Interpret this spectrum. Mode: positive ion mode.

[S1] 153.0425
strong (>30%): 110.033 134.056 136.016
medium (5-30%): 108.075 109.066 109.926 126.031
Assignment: Losses from the precursor: NH3 to 136.016, HCN to 126.031. No formula scored well. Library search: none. RT = 2.2 min

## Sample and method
Species: Bacteria (unidentified marine isolate)
Instrument: micrOTOF-Q II
Preparation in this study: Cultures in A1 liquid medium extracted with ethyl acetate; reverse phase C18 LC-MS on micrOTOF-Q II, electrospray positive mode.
Insecticidal activity class: C
Extract: ethyl acetate
Medium: A1 liquid medium
Method: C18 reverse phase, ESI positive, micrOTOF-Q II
Material: bacterial culture extract
Title: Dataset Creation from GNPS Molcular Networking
